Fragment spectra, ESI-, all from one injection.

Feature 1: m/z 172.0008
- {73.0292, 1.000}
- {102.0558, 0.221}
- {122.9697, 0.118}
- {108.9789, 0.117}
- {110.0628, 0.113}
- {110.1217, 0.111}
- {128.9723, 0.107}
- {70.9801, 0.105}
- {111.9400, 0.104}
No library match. No formula scored well. Observed at 17.9 min. Collision energy 25.

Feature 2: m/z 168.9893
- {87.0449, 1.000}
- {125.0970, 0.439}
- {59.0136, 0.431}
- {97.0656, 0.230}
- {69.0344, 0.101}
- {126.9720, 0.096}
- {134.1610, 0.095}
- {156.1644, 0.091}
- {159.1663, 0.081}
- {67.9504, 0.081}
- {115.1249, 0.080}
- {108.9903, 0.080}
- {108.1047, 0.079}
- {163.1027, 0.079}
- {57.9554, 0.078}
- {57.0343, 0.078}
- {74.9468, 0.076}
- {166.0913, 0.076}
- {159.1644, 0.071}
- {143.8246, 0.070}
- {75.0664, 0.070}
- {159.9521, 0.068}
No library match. No formula scored well. Observed at 18.0 min. Collision energy 25.

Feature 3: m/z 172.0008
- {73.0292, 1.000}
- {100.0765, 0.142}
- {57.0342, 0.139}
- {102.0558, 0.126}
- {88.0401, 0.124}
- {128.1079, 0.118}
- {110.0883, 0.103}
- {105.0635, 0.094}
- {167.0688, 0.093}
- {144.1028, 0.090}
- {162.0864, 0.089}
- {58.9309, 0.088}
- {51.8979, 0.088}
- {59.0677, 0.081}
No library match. No formula scored well. Observed at 18.0 min. Collision energy 25.

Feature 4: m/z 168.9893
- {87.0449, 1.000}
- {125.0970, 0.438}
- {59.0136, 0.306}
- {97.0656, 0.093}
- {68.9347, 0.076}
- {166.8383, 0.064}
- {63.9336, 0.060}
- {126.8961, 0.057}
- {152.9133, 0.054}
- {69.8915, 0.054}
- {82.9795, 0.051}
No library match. No formula scored well. Observed at 18.0 min. Collision energy 25.

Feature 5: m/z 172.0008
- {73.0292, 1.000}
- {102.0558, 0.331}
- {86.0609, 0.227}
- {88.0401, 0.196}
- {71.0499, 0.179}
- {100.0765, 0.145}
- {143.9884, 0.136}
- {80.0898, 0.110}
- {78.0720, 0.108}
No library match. No formula scored well. Observed at 18.0 min. Collision energy 25.

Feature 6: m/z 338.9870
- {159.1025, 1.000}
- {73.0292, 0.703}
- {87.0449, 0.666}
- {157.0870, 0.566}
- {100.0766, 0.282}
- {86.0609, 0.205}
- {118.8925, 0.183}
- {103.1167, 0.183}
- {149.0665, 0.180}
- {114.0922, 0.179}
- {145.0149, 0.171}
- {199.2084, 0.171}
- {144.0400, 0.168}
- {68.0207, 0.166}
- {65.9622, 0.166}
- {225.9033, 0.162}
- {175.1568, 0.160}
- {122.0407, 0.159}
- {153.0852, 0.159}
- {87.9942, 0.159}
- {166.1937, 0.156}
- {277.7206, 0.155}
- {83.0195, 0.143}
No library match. No formula scored well. Observed at 18.0 min. Collision energy 30.

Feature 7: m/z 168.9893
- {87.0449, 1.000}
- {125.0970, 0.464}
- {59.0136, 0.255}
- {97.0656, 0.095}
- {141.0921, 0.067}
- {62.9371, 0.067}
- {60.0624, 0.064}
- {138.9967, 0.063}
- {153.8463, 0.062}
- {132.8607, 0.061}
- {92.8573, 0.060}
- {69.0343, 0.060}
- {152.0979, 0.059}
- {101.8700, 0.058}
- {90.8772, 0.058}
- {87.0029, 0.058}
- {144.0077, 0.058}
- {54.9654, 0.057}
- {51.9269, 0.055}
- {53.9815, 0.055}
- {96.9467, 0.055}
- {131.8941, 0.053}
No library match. No formula scored well. Observed at 18.0 min. Collision energy 25.

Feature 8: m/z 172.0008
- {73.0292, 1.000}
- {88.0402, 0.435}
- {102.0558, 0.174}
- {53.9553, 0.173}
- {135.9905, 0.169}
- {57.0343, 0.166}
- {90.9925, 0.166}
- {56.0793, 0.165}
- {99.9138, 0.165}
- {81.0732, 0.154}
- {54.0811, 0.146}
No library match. No formula scored well. Observed at 18.0 min. Collision energy 25.

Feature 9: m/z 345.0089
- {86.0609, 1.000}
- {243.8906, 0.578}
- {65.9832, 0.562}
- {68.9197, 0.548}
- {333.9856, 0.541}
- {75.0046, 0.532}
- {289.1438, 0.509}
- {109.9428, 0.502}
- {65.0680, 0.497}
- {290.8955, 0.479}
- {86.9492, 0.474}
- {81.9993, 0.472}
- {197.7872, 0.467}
Reads as inorganic or metal-containing ion. Observed at 18.0 min. Collision energy 30.

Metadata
MS platform: Thermo Scientific Orbitrap Fusion
Sample: run type: blank
Study: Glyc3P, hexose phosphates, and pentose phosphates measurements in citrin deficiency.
